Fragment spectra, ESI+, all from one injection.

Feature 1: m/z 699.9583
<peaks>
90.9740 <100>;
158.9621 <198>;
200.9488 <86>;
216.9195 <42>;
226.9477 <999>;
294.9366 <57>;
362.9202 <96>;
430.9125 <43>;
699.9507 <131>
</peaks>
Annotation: Likely inorganic or metal-containing ion. Estimated probability 0.65. It comes off at 620 s.

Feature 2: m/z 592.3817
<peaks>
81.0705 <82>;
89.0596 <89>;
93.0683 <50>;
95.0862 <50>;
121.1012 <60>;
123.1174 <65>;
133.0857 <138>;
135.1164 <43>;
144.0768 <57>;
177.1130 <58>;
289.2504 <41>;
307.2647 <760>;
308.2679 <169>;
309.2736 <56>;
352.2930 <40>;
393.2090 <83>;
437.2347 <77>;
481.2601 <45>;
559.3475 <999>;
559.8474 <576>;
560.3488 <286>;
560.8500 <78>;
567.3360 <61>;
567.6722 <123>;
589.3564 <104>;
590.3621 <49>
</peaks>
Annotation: By mass alone: 144.0768 C5H10N3O2+, 133.0857 C6H13O3+, 121.1012 C9H13+, 89.0596 C4H9O2+. Formula: undetermined. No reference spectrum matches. It comes off at 468 s.

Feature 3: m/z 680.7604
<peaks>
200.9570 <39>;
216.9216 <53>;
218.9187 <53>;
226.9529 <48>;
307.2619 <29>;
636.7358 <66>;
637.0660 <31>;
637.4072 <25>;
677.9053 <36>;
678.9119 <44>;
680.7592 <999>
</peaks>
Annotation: Likely inorganic or metal-containing ion. Estimated probability 0.65. It comes off at 510 s.

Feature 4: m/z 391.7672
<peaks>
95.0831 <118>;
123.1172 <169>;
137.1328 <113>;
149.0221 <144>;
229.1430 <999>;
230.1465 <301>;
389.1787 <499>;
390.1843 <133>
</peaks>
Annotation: By mass alone: 137.1328 C10H17+, 123.1172 C9H15+. Formula: undetermined. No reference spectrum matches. It comes off at 282 s.

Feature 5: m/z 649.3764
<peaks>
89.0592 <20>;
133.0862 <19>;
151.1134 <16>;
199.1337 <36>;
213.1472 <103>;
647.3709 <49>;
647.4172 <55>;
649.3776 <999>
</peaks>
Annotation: By mass alone: 133.0862 C6H13O3+, 89.0592 C4H9O2+. Formula: undetermined. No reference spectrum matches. It comes off at 305 s.

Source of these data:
Source given for the study: Marine Sediment
Instrument: impact
Sample: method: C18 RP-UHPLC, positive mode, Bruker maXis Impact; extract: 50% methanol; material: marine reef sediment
Title: SEED Sediment Samples Dec 2018
Tags: Marine Sediment, Reef, Soil
